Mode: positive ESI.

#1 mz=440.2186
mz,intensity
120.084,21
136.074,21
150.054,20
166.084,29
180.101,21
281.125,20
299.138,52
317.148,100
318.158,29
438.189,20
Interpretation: Not annotated. RT = 4.5 min

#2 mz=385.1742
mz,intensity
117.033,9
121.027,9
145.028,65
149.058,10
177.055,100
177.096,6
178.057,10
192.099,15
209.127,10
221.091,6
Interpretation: [M+H]+ of C21H24N2O5; best candidate, uncertain: COc1cc(C=CC(=O)NCCCCNC(=O)c2ccc(O)cc2)ccc1O. RT = 4.7 min.
Annotated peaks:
  117.033 C8H5O+
  121.027 C7H5O2+
  145.028 C9H5O2+
  149.058 C9H9O2+
  177.055 C10H9O3+
  209.127 C11H17N2O2+
  221.091 C11H13N2O3+
Candidates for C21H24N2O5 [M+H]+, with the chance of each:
  0.67 COc1cc(C=CC(=O)NCCCCNC(=O)c2ccc(O)cc2)ccc1O
  0.33 something else

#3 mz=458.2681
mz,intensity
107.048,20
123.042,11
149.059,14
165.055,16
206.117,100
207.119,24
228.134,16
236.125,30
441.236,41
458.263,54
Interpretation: Unknown. RT = 3.6 min

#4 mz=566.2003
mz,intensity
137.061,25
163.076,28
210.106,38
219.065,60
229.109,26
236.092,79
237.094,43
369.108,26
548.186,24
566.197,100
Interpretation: Neutral losses: H2O to 548.186. Tentative formulas, best first: C22H36N3O12S+ (96% of fragment height). RT = 4.9 min

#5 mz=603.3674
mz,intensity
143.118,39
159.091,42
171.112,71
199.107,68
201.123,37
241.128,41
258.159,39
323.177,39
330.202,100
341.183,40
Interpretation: Likely formula C27H50N6O9 ([M+H]+, ion C27H51N6O9+). This scan alone may not settle the call. RT = 4.2 min.
Annotated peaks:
  143.118 C7H15N2O+
  159.091 C10H11N2+
  171.112 C8H15N2O2+
  199.107 C9H15N2O3+
  201.123 C9H17N2O3+
  258.159 C15H20N3O+
  330.202 C15H28N3O5+
  341.183 C17H27NO6+•

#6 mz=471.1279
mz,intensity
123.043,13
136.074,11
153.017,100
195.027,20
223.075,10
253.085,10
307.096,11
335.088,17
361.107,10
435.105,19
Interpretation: Best ion formula, uncertain: C24H23O10+. RT = 3.9 min.
Annotated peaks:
  123.043 C7H7O2+
  153.017 C7H5O4+
  195.027 C9H7O5+
  223.075 C15H11O2+
  253.085 C16H13O3+
  307.096 C19H15O4+
  335.088 C20H15O5+
  361.107 C22H17O5+
  435.105 C24H19O8+

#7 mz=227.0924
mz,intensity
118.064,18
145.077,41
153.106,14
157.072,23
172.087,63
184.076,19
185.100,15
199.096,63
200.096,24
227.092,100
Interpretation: Neutral losses: CO to 199.096. RT = 4.0 min

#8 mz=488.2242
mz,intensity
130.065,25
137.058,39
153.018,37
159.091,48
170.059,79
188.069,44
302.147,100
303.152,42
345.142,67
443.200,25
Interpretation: Neutral losses: CH3NO to 443.200. Low-mass fragments fit 130.065 C9H8N+. Commonly read as 130.065 (indole methylene), though other structures fit. RT = 5.0 min

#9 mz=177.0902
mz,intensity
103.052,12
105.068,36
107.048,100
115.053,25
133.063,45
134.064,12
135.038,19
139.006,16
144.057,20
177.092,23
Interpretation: Likely formula C11H12O2 ([M+H]+, ion C11H13O2+). RT = 5.0 min.
Annotated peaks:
  105.068 C8H9+
  107.048 C7H7O+
  115.053 C9H7+
  144.057 C10H8O+•
  177.092 C11H13O2+ precursor

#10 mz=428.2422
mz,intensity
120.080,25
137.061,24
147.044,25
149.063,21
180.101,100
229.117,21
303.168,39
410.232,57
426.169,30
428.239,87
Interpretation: Best ion formula, uncertain: C25H34NO5+. RT = 4.4 min

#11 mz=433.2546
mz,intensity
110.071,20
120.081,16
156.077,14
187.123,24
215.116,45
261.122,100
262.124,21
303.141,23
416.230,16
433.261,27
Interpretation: Likely formula C21H32N6O4 ([M+H]+, ion C21H33N6O4+). This scan alone may not settle the call. RT = 4.6 min.
Annotated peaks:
  110.071 C5H8N3+
  120.081 C8H10N+
  187.123 C12H15N2+
  215.116 C13H15N2O+
  261.122 C14H17N2O3+
  416.230 C21H30N5O4+

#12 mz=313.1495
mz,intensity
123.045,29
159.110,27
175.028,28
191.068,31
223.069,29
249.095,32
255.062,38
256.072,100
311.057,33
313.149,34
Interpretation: Best ion formula, uncertain: C16H22N2NaO3+. Another ion of the same compound would help confirm this. Much of the strong signal is not assigned to this ion. RT = 5.2 min

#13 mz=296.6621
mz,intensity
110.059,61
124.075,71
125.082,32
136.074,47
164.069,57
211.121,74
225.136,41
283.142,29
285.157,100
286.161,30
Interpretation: Unassigned. RT = 5.3 min

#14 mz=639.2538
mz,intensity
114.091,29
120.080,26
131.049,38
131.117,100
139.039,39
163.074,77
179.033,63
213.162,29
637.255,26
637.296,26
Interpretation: Low-mass fragments fit 120.080 C8H10N+. Commonly read as 120.080 (phenylalanine immonium), though other structures fit. RT = 4.5 min

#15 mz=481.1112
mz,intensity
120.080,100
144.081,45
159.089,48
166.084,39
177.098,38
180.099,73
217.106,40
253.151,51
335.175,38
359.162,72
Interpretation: Low-mass fragments fit 144.081 C10H10N+, 120.080 C8H10N+. Commonly read as 120.080 (phenylalanine immonium), though other structures fit. RT = 5.2 min

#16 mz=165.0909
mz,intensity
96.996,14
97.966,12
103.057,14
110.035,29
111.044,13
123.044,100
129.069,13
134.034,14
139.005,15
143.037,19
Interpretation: Composition C10H13O2+; not identified further. May be an in-source fragment. Much of the strong signal is not assigned to this ion. RT = 3.7 min

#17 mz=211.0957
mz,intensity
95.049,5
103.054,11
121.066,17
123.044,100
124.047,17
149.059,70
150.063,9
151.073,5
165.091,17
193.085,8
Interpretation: [M+H]+ of C11H14O4; best candidate, uncertain: O=C(O)CCCCc1cc(O)cc(O)c1. RT = 3.8 min.
Annotated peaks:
  95.049 C6H7O+
  103.054 C8H7+
  123.044 C7H7O2+
  149.059 C9H9O2+
  165.091 C10H13O2+
  193.085 C11H13O3+
Candidates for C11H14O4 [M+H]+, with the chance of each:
  0.57 O=C(O)CCCCc1cc(O)cc(O)c1
  0.06 5-34DiHydroxyPhenylValeric acid, O=C(O)CCCCc1ccc(O)c(O)c1
  0.37 something else

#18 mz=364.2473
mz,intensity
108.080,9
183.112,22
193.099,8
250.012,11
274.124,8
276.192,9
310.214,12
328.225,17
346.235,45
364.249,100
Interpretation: Composition C21H34NO4+; not identified further. RT = 4.6 min

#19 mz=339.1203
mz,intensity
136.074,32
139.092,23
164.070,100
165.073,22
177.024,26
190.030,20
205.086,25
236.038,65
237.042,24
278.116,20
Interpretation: Composition C18H20NaO5+; not identified further. Another ion of the same compound would help confirm this. Much of the strong signal is not assigned to this ion. RT = 4.4 min

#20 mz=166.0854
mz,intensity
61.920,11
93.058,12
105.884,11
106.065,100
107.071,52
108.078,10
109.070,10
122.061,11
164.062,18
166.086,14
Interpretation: Likely formula C9H11NO2 ([M+H]+, ion C9H12NO2+). RT = 5.2 min.
Annotated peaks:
  93.058 C6H7N+•
  106.065 C7H8N+
  107.071 C7H9N+•
  166.086 C9H12NO2+ precursor

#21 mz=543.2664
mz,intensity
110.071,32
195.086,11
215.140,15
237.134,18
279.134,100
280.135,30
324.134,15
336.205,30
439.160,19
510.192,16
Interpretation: Unknown. RT = 3.3 min

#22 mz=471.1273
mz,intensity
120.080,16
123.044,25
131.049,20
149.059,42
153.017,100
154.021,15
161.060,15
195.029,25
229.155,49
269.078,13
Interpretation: Low-mass fragments fit 123.044 C7H7O2+, 120.080 C8H10N+. Commonly read as 120.080 (phenylalanine immonium), though other structures fit. RT = 4.6 min

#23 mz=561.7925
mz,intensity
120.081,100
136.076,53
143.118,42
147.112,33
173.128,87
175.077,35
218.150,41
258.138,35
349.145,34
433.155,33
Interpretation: Low-mass fragments fit 147.112 C6H15N2O2+, 143.118 C7H15N2O+, 120.081 C8H10N+. Commonly read as 120.081 (phenylalanine immonium), though other structures fit. RT = 4.0 min

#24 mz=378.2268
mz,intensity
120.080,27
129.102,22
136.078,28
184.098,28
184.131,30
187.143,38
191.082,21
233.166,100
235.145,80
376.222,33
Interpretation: Low-mass fragments fit 120.080 C8H10N+. Commonly read as 120.080 (phenylalanine immonium), though other structures fit. RT = 3.7 min

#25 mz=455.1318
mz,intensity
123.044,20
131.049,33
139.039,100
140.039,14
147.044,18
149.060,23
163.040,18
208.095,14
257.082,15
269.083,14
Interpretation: Low-mass fragments fit 139.039 C7H7O3+, 123.044 C7H7O2+. Tentative formulas, best first: C16H27N2O11S+ (96% of fragment height). RT = 4.3 min

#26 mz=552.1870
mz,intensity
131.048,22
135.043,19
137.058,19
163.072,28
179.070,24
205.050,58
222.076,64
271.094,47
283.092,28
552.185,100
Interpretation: Unassigned. RT = 4.7 min

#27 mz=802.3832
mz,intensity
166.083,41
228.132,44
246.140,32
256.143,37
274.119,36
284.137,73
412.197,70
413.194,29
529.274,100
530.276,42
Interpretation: Likely formula C40H51N9O9 ([M+H]+, ion C40H52N9O9+). Likely class: Carboxylic acids and derivatives. RT = 5.3 min.
Annotated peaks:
  228.132 C10H18N3O3+
  256.143 C15H18N3O+
Candidates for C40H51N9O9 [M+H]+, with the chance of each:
  0.18 CC(C)C(NC(=O)C(CCC(N)=O)NC(=O)C(Cc1c[nH]c2ccccc12)NC(=O)C1CCCN1C(=O)C(Cc1c[nH]c2ccccc12)NC(=O)C(N)CO)C(=O)O (in silico)
  0.82 something else

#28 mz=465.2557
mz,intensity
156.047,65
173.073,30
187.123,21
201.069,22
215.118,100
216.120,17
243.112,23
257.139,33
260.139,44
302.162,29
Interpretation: Unknown. RT = 3.4 min

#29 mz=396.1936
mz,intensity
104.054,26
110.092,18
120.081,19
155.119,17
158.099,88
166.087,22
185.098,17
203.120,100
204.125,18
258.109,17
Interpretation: Unknown. RT = 4.0 min

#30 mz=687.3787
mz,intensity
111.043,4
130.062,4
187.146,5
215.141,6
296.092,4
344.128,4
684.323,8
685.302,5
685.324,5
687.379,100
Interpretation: Best ion formula, uncertain: C29H60NaO16+. Another ion of the same compound would help confirm this. RT = 4.0 min

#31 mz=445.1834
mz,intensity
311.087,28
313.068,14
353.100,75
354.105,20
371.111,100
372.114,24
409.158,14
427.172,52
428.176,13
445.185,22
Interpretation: Likely formula C24H28O8 ([M+H]+, ion C24H29O8+). RT = 5.1 min

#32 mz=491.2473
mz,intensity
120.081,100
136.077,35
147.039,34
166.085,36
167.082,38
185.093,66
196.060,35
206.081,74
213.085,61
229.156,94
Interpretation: Low-mass fragments fit 120.081 C8H10N+. Commonly read as 120.081 (phenylalanine immonium), though other structures fit. RT = 4.1 min

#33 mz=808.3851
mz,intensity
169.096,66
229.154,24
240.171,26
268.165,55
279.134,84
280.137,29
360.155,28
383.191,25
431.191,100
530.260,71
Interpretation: No confident match or formula. RT = 4.6 min

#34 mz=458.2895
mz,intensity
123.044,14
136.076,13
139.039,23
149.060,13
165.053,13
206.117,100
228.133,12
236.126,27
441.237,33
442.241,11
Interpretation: Best ion formula, uncertain: C27H40NO5+. RT = 3.5 min.
Annotated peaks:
  123.044 C7H7O2+
  136.076 C8H10NO+
  139.039 C7H7O3+
  165.053 C9H9O3+
  206.117 C12H16NO2+
  236.126 C13H18NO3+

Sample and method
Listed for the study as a whole: Homo sapiens, Rattus norvegicus
Mass spectrometer: maXis
Preparation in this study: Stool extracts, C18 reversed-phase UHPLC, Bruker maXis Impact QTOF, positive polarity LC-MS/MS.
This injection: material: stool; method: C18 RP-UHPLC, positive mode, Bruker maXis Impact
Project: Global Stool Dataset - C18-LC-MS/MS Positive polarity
